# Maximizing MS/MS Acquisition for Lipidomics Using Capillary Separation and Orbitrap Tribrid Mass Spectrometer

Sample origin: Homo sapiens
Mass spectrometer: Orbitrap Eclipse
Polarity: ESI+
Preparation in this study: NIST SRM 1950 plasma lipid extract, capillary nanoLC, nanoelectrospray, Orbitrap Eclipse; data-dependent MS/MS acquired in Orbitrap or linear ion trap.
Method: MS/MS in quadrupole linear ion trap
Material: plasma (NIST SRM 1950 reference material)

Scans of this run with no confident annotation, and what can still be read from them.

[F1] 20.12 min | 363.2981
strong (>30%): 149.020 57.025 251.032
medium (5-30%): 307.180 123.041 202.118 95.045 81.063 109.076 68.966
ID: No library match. Formula: undetermined.

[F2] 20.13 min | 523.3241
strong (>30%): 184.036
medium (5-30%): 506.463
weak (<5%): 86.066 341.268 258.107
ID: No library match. Tentative formulas, best first: C27H48NaO8+ (score 0.14, explains 61%).

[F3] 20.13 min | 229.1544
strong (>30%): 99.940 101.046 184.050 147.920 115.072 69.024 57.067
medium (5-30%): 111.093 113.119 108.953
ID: Best ion formula, uncertain: C11H21N2O3+. A better scan would help confirm this. Much of the strong signal is not assigned to this ion.

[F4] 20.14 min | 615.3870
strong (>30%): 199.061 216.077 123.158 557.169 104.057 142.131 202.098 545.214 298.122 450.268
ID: Best ion formula, uncertain: C34H56NaO8+. This ion alone may not settle the call. Much of the strong signal is not assigned to this ion.

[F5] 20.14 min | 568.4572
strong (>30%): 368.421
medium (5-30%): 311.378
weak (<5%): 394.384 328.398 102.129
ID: Best ion formula, uncertain: C33H62NO6+. A better scan would help confirm this.

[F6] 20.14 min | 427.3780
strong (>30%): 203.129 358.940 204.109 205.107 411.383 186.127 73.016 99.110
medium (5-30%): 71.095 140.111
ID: Best ion formula, uncertain: C26H51O4+. A better scan would help confirm this. Much of the strong signal is not assigned to this ion.

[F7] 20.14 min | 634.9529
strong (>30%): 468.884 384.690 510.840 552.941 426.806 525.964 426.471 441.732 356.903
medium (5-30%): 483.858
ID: Likely inorganic or metal-containing ion. Confidence 0.65.

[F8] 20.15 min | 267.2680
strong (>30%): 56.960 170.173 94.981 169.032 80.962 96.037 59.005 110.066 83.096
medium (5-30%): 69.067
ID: The ion is C18H35O+. A better scan would help confirm this. Much of the strong signal is not assigned to this ion.

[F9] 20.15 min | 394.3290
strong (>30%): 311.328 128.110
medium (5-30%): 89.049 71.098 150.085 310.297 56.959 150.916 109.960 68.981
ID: Best ion formula, uncertain: C22H45NNaO3+. This ion alone may not settle the call.

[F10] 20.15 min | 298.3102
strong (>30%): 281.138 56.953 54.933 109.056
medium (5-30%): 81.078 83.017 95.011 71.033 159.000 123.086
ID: Best ion formula, uncertain: C19H40NO+. Much of the strong signal is not assigned to this ion.

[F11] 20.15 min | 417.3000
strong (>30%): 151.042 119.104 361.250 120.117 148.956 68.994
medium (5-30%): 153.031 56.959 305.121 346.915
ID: Best ion formula, uncertain: C26H41O4+. Much of the strong signal is not assigned to this ion.

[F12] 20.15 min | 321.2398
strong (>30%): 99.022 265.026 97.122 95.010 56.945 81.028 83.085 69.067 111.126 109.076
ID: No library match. Formula: undetermined.

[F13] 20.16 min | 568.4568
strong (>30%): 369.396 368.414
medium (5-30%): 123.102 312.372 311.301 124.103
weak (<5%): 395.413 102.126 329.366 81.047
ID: Likely formula C33H61NO6 ([M+H]+, ion C33H62NO6+). A better scan would help confirm this. Confidence 0.79.
Ranked candidates for C33H61NO6 [M+H]+: CCCCCCCCCCCCCCCCCC(=O)OCCN1C(C)(C)CC(OC(=O)CCC(=O)O)CC1(C)C (in silico) 15%; something else 85%

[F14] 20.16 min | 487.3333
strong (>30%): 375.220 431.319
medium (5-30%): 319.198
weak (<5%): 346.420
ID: The ion is C30H48O3P+. A better scan would help confirm this. Much of the strong signal is not assigned to this ion.

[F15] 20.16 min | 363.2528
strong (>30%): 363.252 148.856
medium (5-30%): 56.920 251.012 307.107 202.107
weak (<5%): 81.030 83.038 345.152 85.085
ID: Best ion formula, uncertain: C22H35O4+. A better scan would help confirm this.
